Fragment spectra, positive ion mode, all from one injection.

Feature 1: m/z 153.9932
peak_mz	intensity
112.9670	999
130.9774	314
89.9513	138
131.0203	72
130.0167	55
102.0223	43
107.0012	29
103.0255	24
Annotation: Reads as inorganic or metal-containing ion. This scan alone may not settle the call. Estimated probability 0.78. tR 0.5 min.

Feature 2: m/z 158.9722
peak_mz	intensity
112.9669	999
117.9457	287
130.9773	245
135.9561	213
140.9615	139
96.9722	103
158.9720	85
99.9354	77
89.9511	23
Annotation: Reads as inorganic or metal-containing ion. Estimated probability 0.80. tR 0.5 min.

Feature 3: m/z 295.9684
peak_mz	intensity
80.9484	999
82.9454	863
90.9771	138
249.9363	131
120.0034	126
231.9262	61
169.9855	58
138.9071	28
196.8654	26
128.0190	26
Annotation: Reads as inorganic or metal-containing ion. This scan alone may not settle the call. Estimated probability 0.78. tR 0.6 min.

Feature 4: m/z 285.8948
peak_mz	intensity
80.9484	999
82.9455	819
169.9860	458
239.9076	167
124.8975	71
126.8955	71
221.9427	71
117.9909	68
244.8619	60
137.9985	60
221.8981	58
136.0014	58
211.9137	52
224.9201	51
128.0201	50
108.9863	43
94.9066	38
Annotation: Reads as inorganic or metal-containing ion. Estimated probability 0.80. tR 0.6 min.

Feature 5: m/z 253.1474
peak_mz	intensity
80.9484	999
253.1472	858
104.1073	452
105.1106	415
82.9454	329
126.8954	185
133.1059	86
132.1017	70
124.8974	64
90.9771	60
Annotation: Ion formula probably C10H22NO6+. What was isolated is the M+1 isotope of that ion. tR 0.6 min.

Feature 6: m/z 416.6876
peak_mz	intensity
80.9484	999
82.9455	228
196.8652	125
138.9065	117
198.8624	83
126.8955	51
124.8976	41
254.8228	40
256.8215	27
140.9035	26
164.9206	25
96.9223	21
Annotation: Reads as inorganic or metal-containing ion. Estimated probability 0.80. tR 0.6 min.

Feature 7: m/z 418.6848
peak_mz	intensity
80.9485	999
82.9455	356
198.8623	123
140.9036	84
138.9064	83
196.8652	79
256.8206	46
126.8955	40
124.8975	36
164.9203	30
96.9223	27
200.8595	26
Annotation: Reads as inorganic or metal-containing ion. Estimated probability 0.80. tR 0.6 min.

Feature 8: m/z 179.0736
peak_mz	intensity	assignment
117.0548	999	C5H9O3+ loss of C2H6S
122.0966	530
99.0445	150	C5H7O2+ loss of C2H8OS
162.1278	143
179.0719	76
162.0913	69
75.0448	58	C3H7O2+
121.0888	54
89.0238	43	C3H5O3+ loss of C4H10S
120.0812	24
87.0446	23
134.0961	22
Annotation: Ion formula probably C7H15O3S+. This ion alone may not settle the call. Estimated probability 0.81. tR 0.6 min.

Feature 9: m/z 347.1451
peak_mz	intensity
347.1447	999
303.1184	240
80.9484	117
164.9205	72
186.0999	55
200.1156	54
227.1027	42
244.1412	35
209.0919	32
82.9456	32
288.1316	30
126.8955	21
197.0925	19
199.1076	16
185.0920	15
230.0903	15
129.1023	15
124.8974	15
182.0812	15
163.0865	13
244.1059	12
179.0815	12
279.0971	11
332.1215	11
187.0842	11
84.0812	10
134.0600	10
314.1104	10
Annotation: [M+H]+ of C14H22N2O8; best candidate, uncertain: Porphyra-334, COC1=C(NC(C(=O)O)C(C)O)CC(O)(CO)CC1=NCC(=O)O. tR 0.6 min.

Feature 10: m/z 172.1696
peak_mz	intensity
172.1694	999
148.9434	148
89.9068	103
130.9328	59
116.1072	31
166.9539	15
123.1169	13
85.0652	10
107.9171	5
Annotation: Ion formula probably C10H22NO+. This scan alone may not settle the call. tR 0.7 min.

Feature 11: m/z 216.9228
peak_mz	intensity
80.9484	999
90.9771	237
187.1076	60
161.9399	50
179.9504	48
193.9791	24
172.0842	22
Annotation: Probably not a sample metabolite as such: salt cluster ion, C2O2ClF3Na3+. Estimated probability 0.97. tR 0.7 min.

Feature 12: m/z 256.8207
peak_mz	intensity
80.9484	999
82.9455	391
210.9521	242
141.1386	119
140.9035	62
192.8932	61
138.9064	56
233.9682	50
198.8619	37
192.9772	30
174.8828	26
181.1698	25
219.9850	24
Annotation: Reads as inorganic or metal-containing ion. Estimated probability 0.80. tR 0.7 min.

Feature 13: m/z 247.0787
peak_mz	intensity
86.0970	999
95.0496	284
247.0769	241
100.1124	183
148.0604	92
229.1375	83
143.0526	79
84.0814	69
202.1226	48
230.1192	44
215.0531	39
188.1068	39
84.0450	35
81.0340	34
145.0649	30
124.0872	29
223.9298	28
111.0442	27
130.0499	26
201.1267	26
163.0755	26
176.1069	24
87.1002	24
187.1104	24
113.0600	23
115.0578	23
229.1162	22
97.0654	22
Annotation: Small ions: 95.0496 C6H7O+. Formula: undetermined. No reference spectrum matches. tR 0.8 min.

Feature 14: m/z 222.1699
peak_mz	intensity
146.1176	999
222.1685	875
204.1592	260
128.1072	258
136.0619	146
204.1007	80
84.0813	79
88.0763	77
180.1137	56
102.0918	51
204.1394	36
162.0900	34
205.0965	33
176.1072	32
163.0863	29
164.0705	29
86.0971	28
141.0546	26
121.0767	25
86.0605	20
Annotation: Neutral losses: H2O to 204.1592. Formula candidates: C10H24NO4+ 0.90. The first would be C10H23NO4 as [M+H]+. If C10H24NO4+: main product ions: 204.1592 C10H22NO3+, 146.1176 C7H16NO2+, 128.1072 C7H14NO+, 102.0918 C5H12NO+, 88.0763 C4H10NO+, 84.0813 C5H10N+. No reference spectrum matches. tR 0.8 min.

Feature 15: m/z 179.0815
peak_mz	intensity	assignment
179.0815	999	C9H11N2O2+ (precursor)
162.0913	150
136.0631	90	C7H8N2O+•
151.0864	66	C8H11N2O+ loss of CO
161.0710	49	C9H9N2O+ loss of H2O
137.0710	39	C7H9N2O+ loss of C2H2O
134.0962	32
105.0703	32	C8H9+ loss of CH2N2O2
133.1014	31
164.0579	30	C8H8N2O2+•
162.0551	30	C9H8NO2+ loss of NH3
122.0600	29	C7H8NO+ loss of C2H3NO
161.0956	22
91.0546	22	C7H7+ loss of C2H4N2O2
120.0526	20
133.0647	20
119.0859	16
107.0859	16	C8H11+ loss of CN2O2
119.0494	15	C8H7O+ loss of CH4N2O
137.0958	15
133.0757	15	C8H9N2+ loss of CH2O2
148.0752	14
93.0704	14	C7H9+ loss of C2H2N2O2
137.0597	14	C8H9O2+ loss of CH2N2
153.0504	13
138.0911	12
109.0527	12
123.0917	12	C7H11N2+ loss of C2O2
Annotation: Ion formula probably C9H11N2O2+. Estimated probability 0.89. tR 1.1 min.

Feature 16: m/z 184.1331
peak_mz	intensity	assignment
184.1329	999	C10H18NO2+ (precursor)
166.1226	252	C10H16NO+ loss of H2O
124.0759	94	C7H10NO+ loss of C3H8O
142.0497	79
139.0392	75
110.0605	70	C6H8NO+ loss of C4H10O
166.0856	64
124.0395	58
152.0704	57
142.0859	57	C7H12NO2+ loss of C3H6
124.1118	47	C8H14N+ loss of C2H4O2
113.9636	46
125.0595	41	C7H9O2+ loss of C3H9N
138.0908	40	C8H12NO+ loss of C2H6O
141.1021	37
96.0810	35	C6H10N+ loss of C4H8O2
149.0958	30	C10H13O+ loss of H2O + NH3
96.0447	26	C5H6NO+ loss of C5H12O
138.1273	24	C9H16N+ loss of CH2O2
81.0703	23	C6H9+
166.1591	23
82.0655	23	C5H8N+
94.0651	22	C6H8N+ loss of C4H10O2
95.0491	20	C6H7O+ loss of C4H11NO
126.0911	20	C7H12NO+ loss of C3H6O
86.0967	19	C5H12N+ loss of C5H6O2
131.9741	19
110.0964	19	C7H12N+ loss of C3H6O2
Annotation: C10H18NO2+; most likely C10H17NO2 as [M+H]+. No structure assigned. Estimated probability 0.83. tR 1.2 min.

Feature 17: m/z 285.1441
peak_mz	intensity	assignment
285.1450	999	C13H21N2O5+ (precursor)
197.0921	269	C9H13N2O3+ loss of C4H8O2
245.1128	180	C10H17N2O5+ loss of C3H4
241.0816	133	C10H13N2O5+ loss of C3H8
270.1209	115	C12H18N2O5+•
226.1315	98	C11H18N2O3+•
267.1353	36	C13H19N2O4+ loss of H2O
281.1863	29
80.9482	28
240.1347	26
239.1039	24	C11H15N2O4+ loss of C2H6O
239.1406	20	C12H19N2O3+ loss of CH2O2
186.1003	19
267.1739	17
138.0549	17	C7H8NO2+
107.0859	17	C8H11+
110.0603	16	C6H8NO+
90.9769	16
195.1137	16	C10H15N2O2+ loss of C3H6O3
225.1250	15
230.0899	14
180.1030	13	C10H14NO2+
211.0909	13
149.0710	13	C8H9N2O+
266.1626	12
228.0878	12	C10H14NO5+ loss of C3H7N
147.0809	12	C10H11O+
149.0961	12	C10H13O+
Annotation: C13H21N2O5+; most likely C13H20N2O5 as [M+H]+. No structure assigned. Likely class: Carboxylic acids and derivatives. Estimated probability 0.87. tR 1.5 min.
Ranked candidates for C13H20N2O5 [M+H]+: Palythene, CC=CNC1=C(OC)C(=NCC(=O)O)CC(O)(CO)C1: 0.48 | not listed: 0.52

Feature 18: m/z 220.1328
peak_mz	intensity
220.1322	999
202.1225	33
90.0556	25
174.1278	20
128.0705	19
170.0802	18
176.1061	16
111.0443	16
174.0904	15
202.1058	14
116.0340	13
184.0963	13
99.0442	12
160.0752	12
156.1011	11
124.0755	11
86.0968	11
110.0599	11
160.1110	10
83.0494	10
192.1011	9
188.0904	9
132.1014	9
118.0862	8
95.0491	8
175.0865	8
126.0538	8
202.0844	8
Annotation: Neutral losses: H2O to 202.1225, C2H4 to 192.1011, CH2O2 to 174.1278. Formula candidates: C13H18NO2+ 0.88. The first would be C13H17NO2 as [M+H]+. If C13H18NO2+: main product ions: 202.1225 C13H16NO+, 174.1278 C12H16N+, 160.0752 C10H10NO+, 132.1014 C6H14NO2+, 128.0705 C6H10NO2+, 124.0755 C7H10NO+, 118.0862 C5H12NO2+, 111.0443 C6H7O2+, 110.0599 C6H8NO+, 99.0442 C5H7O2+, 95.0491 C6H7O+, 90.0556 C3H8NO2+, 86.0968 C5H12N+, 83.0494 C5H7O+. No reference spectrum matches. tR 1.7 min.

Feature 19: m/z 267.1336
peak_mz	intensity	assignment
267.1341	999	C13H19N2O4+ (precursor)
249.1253	284
138.0914	144	C8H12NO+
250.1070	125
222.1129	87	C12H16NO3+ loss of CH3NO
133.1015	80	C10H13+
208.0969	76	C11H14NO3+ loss of C2H5NO
249.1502	70
204.1025	67	C12H14NO2+ loss of CH5NO2
119.0857	62	C9H11+
231.1381	55
161.0963	53	C11H13O+
232.0971	50	C13H14NO3+ loss of H2O + NH3
206.1173	49	C12H16NO2+ loss of CH3NO2
203.1059	48
107.0859	47	C8H11+
105.0702	47	C8H9+
124.0758	45	C7H10NO+
175.1118	44	C12H15O+ loss of CH4N2O3
231.1154	43
84.0811	42	C5H10N+
95.0494	40	C6H7O+
143.0846	39
86.0968	38	C5H12N+
189.1277	38
125.0603	37	C7H9O2+
180.1017	37	C10H14NO2+ loss of C3H5NO2
165.0905	37	C10H13O2+
Annotation: C13H19N2O4+; most likely C13H18N2O4 as [M+H]+. No structure assigned. Estimated probability 0.76. tR 2.1 min.

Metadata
Source given for the study: environmental samples
Acquired on: Q Exactive
Preparation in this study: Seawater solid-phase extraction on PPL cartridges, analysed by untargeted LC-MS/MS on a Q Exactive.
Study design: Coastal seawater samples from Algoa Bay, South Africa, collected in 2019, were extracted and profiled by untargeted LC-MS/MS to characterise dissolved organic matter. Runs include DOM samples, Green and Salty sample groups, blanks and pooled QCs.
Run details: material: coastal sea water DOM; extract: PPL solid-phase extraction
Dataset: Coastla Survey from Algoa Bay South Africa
